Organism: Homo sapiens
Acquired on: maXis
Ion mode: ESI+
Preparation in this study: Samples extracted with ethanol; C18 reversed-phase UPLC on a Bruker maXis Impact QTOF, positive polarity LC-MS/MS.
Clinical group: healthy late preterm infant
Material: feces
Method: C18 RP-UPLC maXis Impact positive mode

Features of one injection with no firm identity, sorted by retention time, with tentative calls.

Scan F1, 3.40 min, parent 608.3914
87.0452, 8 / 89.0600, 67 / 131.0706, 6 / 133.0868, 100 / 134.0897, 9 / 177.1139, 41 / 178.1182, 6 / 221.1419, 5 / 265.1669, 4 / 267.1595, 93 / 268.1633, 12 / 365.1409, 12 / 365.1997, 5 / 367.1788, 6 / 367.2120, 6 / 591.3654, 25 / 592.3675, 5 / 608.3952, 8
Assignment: Tentatively HO-PEG13-OH, OCCOCCOCCOCCOCCOCCOCCOCCOCCOCCOCCOCCOCCO (C26H54O14, [M+NH4]+). Class: Organooxygen compounds.
Chance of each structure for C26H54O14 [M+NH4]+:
- HO-PEG13-OH, OCCOCCOCCOCCOCCOCCOCCOCCOCCOCCOCCOCCOCCO: 0.62
- other: 0.38
Peaks:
- 591.3654: C26H55O14+ (loss of NH3)
- 267.1595: C15H23O4+
- 177.1139: C8H17O4+
- 133.0868: C6H13O3+
- 131.0706: C6H11O3+
- 89.0600: C4H9O2+
- 87.0452: C4H7O2+

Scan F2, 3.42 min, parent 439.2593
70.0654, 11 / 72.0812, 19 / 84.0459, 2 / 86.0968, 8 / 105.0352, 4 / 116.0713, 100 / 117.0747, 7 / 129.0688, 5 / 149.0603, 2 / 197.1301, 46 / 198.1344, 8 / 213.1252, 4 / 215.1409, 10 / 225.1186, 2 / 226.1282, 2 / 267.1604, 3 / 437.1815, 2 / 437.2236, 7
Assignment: Likely formula C21H34N4O6 ([M+H]+, ion C21H35N4O6+). This scan alone may not settle the call.
Peaks:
- 197.1301: C10H17N2O2+
- 129.0688: C10H9+
- 116.0713: C5H10NO2+
- 86.0968: C5H12N+
- 72.0812: C4H10N+
- 70.0654: C4H8N+

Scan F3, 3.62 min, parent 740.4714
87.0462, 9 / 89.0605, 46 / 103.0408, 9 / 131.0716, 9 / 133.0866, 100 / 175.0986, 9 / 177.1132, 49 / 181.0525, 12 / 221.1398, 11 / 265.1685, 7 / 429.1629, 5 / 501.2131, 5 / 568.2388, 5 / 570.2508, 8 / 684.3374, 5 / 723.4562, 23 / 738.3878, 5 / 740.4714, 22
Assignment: Tentatively HO-PEG16-OH, OCCOCCOCCOCCOCCOCCOCCOCCOCCOCCOCCOCCOCCOCCOCCOCCO (C32H66O17, [M+NH4]+). Class: Organooxygen compounds. This scan alone may not settle the call.
Chance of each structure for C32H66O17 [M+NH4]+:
- HO-PEG16-OH, OCCOCCOCCOCCOCCOCCOCCOCCOCCOCCOCCOCCOCCOCCOCCOCCO: 0.63
- other: 0.37
Peaks:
- 740.4714: C32H70NO17+ precursor
- 221.1398: C10H21O5+
- 177.1132: C8H17O4+
- 133.0866: C6H13O3+
- 131.0716: C6H11O3+
- 103.0408: C4H7O3+
- 89.0605: C4H9O2+

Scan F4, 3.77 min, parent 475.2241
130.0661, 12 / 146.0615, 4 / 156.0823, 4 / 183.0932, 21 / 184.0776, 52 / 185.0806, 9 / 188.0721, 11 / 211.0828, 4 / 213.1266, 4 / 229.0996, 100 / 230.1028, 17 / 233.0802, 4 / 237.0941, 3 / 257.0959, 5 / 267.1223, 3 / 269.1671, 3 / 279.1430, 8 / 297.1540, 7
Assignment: Ion formula probably C23H31N4O7+.
Peaks:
- 297.1540: C13H21N4O4+
- 257.0959: C19H13O+
- 188.0721: C11H10NO2+
- 184.0776: C12H10NO+
- 183.0932: C12H11N2+
- 156.0823: C11H10N+
- 146.0615: C9H8NO+
- 130.0661: C9H8N+

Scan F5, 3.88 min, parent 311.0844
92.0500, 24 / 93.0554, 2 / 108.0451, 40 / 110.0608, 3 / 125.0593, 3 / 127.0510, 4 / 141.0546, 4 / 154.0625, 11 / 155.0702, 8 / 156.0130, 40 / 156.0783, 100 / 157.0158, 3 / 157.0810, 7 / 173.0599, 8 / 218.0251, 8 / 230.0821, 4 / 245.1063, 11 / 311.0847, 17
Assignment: Tentatively Sulfadimethoxine, COc1cc(NS(=O)(=O)c2ccc(N)cc2)nc(OC)n1 (C12H14N4O4S, [M+H]+). This scan alone may not settle the call.
Chance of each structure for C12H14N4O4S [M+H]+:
- Sulfadimethoxine, COc1cc(NS(=O)(=O)c2ccc(N)cc2)nc(OC)n1: 0.64
- sulphamoprine, COc1cc(OC)nc(NS(=O)(=O)c2ccc(N)cc2)n1: 0.08
- Sulfadoxine, COc1ncnc(NS(=O)(=O)c2ccc(N)cc2)c1OC: 0.04
- other: 0.24
Peaks:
- 311.0847: C12H15N4O4S+ precursor
- 245.1063: C12H13N4O2+ (loss of H2O2S)
- 156.0130: C6H6NO2S+
- 155.0702: C8H11O3+
- 108.0451: C6H6NO+
- 92.0500: C6H6N+

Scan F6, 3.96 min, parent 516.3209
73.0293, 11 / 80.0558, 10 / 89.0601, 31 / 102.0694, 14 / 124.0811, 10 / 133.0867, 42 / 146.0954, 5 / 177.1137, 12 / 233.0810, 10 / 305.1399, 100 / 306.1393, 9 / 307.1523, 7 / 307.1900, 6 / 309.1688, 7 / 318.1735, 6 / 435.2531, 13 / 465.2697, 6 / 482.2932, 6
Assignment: Ion formula probably C26H46NO9+. This scan alone may not settle the call.
Peaks:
- 309.1688: C17H25O5+
- 307.1900: C18H27O4+
- 233.0810: C13H13O4+
- 177.1137: C8H17O4+
- 146.0954: C10H12N+
- 133.0867: C6H13O3+
- 89.0601: C4H9O2+
- 73.0293: C3H5O2+

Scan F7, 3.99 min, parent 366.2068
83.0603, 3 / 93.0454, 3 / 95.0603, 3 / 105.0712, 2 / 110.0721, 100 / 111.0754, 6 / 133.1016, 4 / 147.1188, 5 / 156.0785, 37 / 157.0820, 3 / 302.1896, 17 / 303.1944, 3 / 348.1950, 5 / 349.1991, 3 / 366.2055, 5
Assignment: Likely formula C18H27N3O5 ([M+H]+, ion C18H28N3O5+). This scan alone may not settle the call.
Peaks:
- 366.2055: C18H28N3O5+ precursor
- 348.1950: C18H26N3O4+ (loss of H2O)
- 302.1896: C17H24N3O2+ (loss of CH2O2 + H2O)
- 147.1188: C11H15+
- 110.0721: C5H8N3+

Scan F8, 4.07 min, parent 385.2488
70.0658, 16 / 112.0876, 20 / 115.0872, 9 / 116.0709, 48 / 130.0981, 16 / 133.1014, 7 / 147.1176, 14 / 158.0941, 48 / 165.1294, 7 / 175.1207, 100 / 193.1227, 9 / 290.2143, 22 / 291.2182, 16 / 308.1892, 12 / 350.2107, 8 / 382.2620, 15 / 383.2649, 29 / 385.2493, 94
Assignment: Likely formula C18H32N4O5 ([M+H]+, ion C18H33N4O5+). Class: Carboxylic acids and derivatives. This scan alone may not settle the call.
Peaks:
- 385.2493: C18H33N4O5+ precursor
- 350.2107: C18H28N3O4+ (loss of H2O + NH3)
- 308.1892: C17H26NO4+ (loss of CH7N3O)
- 193.1227: C12H17O2+
- 165.1294: C11H17O+
- 147.1176: C11H15+
- 133.1014: C10H13+
- 130.0981: C5H12N3O+
- 116.0709: C5H10NO2+
- 115.0872: C5H11N2O+
- 112.0876: C5H10N3+
- 70.0658: C4H8N+

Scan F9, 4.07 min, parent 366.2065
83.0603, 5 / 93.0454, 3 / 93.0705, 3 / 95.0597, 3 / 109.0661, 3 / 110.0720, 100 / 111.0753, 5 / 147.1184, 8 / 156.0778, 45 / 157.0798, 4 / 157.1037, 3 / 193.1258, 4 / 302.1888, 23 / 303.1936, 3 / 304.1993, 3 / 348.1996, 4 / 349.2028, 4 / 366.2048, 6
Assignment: Likely formula C18H27N3O5 ([M+H]+, ion C18H28N3O5+). Class: Carboxylic acids and derivatives. This scan alone may not settle the call.
Peaks:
- 366.2048: C18H28N3O5+ precursor
- 302.1888: C17H24N3O2+ (loss of CH2O2 + H2O)
- 156.0778: C6H10N3O2+
- 147.1184: C11H15+
- 110.0720: C5H8N3+
- 83.0603: C4H7N2+

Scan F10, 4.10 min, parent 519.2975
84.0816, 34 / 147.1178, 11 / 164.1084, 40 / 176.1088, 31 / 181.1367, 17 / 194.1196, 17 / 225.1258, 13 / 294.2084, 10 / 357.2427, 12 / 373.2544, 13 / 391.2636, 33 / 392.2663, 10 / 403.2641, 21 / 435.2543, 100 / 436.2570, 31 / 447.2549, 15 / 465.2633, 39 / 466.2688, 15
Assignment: Ion formula probably C24H43N2O10+. This scan alone may not settle the call.
Peaks:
- 465.2633: C24H37N2O7+ (loss of 3 H2O)
- 447.2549: C22H39O9+ (loss of C2H4N2O)
- 403.2641: C23H35N2O4+
- 391.2636: C22H35N2O4+
- 373.2544: C20H37O6+
- 294.2084: C17H28NO3+
- 194.1196: C11H16NO2+
- 176.1088: C11H14NO+
- 164.1084: C10H14NO+
- 147.1178: C11H15+
- 84.0816: C5H10N+

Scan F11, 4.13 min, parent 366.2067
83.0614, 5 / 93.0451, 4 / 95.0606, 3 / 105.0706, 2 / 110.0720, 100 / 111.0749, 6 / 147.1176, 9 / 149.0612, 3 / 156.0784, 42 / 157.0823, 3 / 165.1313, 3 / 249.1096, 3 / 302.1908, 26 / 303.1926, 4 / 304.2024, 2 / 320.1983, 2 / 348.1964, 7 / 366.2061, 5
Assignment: Ion formula probably C18H28N3O5+. This scan alone may not settle the call.
Peaks:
- 366.2061: C18H28N3O5+ precursor
- 147.1176: C11H15+
- 110.0720: C5H8N3+
- 83.0614: C4H7N2+

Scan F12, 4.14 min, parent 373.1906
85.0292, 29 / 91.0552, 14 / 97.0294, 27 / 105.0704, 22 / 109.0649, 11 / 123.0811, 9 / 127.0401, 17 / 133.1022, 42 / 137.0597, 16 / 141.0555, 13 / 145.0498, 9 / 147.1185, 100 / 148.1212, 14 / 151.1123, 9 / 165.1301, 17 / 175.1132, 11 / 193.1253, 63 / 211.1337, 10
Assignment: Ion formula probably C18H29O8+. This scan alone may not settle the call.
Peaks:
- 211.1337: C12H19O3+
- 175.1132: C12H15O+
- 151.1123: C10H15O+
- 147.1185: C11H15+
- 145.0498: C6H9O4+
- 141.0555: C7H9O3+
- 137.0597: C8H9O2+
- 133.1022: C10H13+
- 127.0401: C6H7O3+
- 123.0811: C8H11O+
- 109.0649: C7H9O+
- 105.0704: C8H9+
- 97.0294: C5H5O2+
- 91.0552: C7H7+
- 85.0292: C4H5O2+

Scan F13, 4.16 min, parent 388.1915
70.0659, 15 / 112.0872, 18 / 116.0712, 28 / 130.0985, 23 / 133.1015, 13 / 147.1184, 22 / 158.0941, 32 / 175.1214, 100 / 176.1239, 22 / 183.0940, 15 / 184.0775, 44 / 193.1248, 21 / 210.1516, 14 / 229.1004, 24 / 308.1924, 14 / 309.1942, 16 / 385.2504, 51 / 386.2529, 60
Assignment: Likely formula C20H25N3O5 ([M+H]+, ion C20H26N3O5+). This scan alone may not settle the call.
Peaks:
- 229.1004: C18H13+
- 184.0775: C12H10NO+
- 183.0940: C12H11N2+
- 175.1214: C11H15N2+
- 147.1184: C11H15+
- 133.1015: C10H13+
- 130.0985: C5H12N3O+
- 116.0712: C5H10NO2+
- 112.0872: C5H10N3+
- 70.0659: C4H8N+

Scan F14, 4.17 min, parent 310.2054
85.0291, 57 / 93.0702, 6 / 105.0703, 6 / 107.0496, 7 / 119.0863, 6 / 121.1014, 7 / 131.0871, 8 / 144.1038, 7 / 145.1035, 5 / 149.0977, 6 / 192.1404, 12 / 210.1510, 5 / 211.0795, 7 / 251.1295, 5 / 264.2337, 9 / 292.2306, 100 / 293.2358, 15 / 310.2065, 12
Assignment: The ion is C17H28NO4+.

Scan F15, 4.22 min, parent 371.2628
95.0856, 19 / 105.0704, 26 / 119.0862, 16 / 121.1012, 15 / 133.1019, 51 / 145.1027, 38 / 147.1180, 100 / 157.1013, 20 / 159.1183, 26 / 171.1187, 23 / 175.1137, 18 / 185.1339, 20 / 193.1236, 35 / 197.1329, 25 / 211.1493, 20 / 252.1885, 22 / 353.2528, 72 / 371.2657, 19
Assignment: Ion formula probably C24H35O3+.
Peaks:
- 211.1493: C16H19+
- 197.1329: C15H17+
- 193.1236: C12H17O2+
- 185.1339: C14H17+
- 175.1137: C12H15O+
- 171.1187: C13H15+
- 159.1183: C12H15+
- 157.1013: C12H13+
- 147.1180: C11H15+
- 145.1027: C11H13+
- 133.1019: C10H13+
- 121.1012: C9H13+
- 119.0862: C9H11+
- 105.0704: C8H9+
- 95.0856: C7H11+

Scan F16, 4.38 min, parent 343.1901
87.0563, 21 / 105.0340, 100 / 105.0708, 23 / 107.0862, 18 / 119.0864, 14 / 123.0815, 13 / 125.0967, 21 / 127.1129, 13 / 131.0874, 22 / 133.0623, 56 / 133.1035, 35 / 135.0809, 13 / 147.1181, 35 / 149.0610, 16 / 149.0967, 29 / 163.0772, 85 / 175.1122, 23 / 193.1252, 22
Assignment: Ion formula probably C14H32O7P+. The call may need more than this one scan.
Chance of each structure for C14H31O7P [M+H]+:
- bis(2-butoxyethyl) 2-hydroxyethyl phosphate, CCCCOCCOP(=O)(OCCO)OCCOCCCC: 0.12
- other: 0.88
Peaks:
- 175.1122: C12H15O+
- 163.0772: C10H11O2+
- 149.0967: C10H13O+
- 149.0610: C9H9O2+
- 147.1181: C11H15+
- 135.0809: C9H11O+
- 131.0874: C10H11+
- 127.1129: C8H15O+
- 125.0967: C8H13O+
- 123.0815: C8H11O+
- 119.0864: C9H11+
- 107.0862: C8H11+
- 105.0708: C8H9+
- 105.0340: C7H5O+

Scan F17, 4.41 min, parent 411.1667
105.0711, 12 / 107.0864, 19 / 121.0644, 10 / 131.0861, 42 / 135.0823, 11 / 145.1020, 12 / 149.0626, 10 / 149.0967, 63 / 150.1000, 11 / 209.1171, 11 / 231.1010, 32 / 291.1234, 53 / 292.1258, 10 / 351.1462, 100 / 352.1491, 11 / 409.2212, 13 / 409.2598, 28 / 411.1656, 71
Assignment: Likely formula C18H28O9 ([M+Na]+, ion C18H28NaO9+). This scan alone may not settle the call.
Peaks:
- 411.1656: C18H28NaO9+ precursor
- 351.1462: C18H23O7+ (loss of H5NaO2)
- 231.1010: C12H16NaO3+
- 149.0967: C10H13O+
- 145.1020: C11H13+
- 135.0823: C9H11O+
- 131.0861: C10H11+
- 107.0864: C8H11+
- 105.0711: C8H9+

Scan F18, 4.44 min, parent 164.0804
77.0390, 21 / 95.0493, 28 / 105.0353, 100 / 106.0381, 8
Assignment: Ion formula probably C10H11O2+. What was isolated is the M+1 isotope of that ion.

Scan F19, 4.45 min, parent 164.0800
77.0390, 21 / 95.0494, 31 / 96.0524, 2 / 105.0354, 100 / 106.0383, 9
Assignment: Ion formula probably C10H11O2+. What was isolated is the M+1 isotope of that ion.

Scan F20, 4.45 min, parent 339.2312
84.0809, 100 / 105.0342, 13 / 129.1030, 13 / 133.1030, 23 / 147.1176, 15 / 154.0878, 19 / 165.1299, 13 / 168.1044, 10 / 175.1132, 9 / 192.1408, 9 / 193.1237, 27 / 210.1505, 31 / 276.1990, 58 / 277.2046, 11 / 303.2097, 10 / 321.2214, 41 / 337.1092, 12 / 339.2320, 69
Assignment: The ion is C18H31N2O4+. This scan alone may not settle the call.
Peaks:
- 339.2320: C18H31N2O4+ precursor
- 303.2097: C18H27N2O2+ (loss of 2 H2O)
- 276.1990: C17H26NO2+ (loss of CH5NO2)
- 210.1505: C12H20NO2+
- 193.1237: C12H17O2+
- 175.1132: C12H15O+
- 154.0878: C8H12NO2+
- 147.1176: C11H15+
- 133.1030: C10H13+
- 129.1030: C6H13N2O+
- 105.0342: C7H5O+
- 84.0809: C5H10N+

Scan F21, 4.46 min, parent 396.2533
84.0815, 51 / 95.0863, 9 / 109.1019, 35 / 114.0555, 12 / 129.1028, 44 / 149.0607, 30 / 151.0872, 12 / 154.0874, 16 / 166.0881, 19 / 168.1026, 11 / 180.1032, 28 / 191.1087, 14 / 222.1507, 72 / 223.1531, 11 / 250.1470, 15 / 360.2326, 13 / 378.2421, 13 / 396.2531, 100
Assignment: Likely formula C20H33N3O5 ([M+H]+, ion C20H34N3O5+). Class: Carboxylic acids and derivatives. This scan alone may not settle the call.
Peaks:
- 396.2531: C20H34N3O5+ precursor
- 378.2421: C20H32N3O4+ (loss of H2O)
- 360.2326: C20H30N3O3+ (loss of 2 H2O)
- 222.1507: C13H20NO2+
- 191.1087: C12H15O2+
- 180.1032: C10H14NO2+
- 168.1026: C9H14NO2+
- 166.0881: C9H12NO2+
- 154.0874: C8H12NO2+
- 151.0872: C8H11N2O+
- 149.0607: C9H9O2+
- 129.1028: C6H13N2O+
- 114.0555: C5H8NO2+
- 109.1019: C8H13+
- 95.0863: C7H11+
- 84.0815: C5H10N+

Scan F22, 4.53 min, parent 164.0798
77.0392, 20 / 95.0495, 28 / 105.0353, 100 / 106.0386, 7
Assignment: The ion is C10H11O2+. What was isolated is the M+1 isotope of that ion.

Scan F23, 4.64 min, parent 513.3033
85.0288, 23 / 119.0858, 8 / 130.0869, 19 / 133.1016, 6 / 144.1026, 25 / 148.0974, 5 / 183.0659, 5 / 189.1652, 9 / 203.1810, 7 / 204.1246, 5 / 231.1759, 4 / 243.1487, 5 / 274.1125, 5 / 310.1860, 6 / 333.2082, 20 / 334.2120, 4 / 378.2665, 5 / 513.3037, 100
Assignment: Ion formula probably C26H45N2O6S+.
Chance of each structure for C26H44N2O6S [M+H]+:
- CCCCCCCC=CC=CC=CC(CC(=O)OC(CC(=O)[O-])C[N+](C)(C)C)SCC(N)C(=O)O (in silico): 0.15
- other: 0.85
Peaks:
- 513.3037: C26H45N2O6S+ precursor
- 310.1860: C17H28NO2S+
- 274.1125: C12H20NO4S+
- 243.1487: C15H19N2O+
- 204.1246: C9H18NO4+
- 183.0659: C9H11O4+
- 148.0974: C6H14NO3+
- 144.1026: C7H14NO2+
- 133.1016: C10H13+
- 130.0869: C6H12NO2+
- 119.0858: C9H11+
- 85.0288: C4H5O2+

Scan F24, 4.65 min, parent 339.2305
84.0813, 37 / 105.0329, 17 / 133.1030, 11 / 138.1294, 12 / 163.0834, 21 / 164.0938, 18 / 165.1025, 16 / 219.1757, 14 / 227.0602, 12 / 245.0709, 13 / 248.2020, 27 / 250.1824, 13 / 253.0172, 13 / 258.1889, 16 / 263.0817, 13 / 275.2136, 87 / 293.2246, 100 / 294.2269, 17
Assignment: The ion is C18H31N2O4+. This scan alone may not settle the call.
Peaks:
- 293.2246: C17H29N2O2+ (loss of CH2O2)
- 275.2136: C17H27N2O+ (loss of CH2O2 + H2O)
- 250.1824: C15H24NO2+ (loss of C3H7NO2)
- 248.2020: C16H26NO+ (loss of C2H5NO3)
- 219.1757: C15H23O+
- 165.1025: C9H13N2O+
- 138.1294: C9H16N+
- 133.1030: C10H13+
- 105.0329: C7H5O+
- 84.0813: C5H10N+

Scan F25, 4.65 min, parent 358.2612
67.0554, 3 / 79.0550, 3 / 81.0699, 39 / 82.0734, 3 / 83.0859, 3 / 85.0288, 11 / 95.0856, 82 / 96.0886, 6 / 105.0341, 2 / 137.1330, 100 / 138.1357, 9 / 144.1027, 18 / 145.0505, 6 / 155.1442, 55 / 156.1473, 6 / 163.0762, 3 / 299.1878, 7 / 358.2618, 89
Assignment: Likely formula C19H35NO5 ([M+H]+, ion C19H36NO5+).
Peaks:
- 358.2618: C19H36NO5+ precursor
- 299.1878: C16H27O5+ (loss of C3H9N)
- 155.1442: C10H19O+
- 145.0505: C6H9O4+
- 144.1027: C7H14NO2+
- 137.1330: C10H17+
- 95.0856: C7H11+
- 85.0288: C4H5O2+
- 81.0699: C6H9+
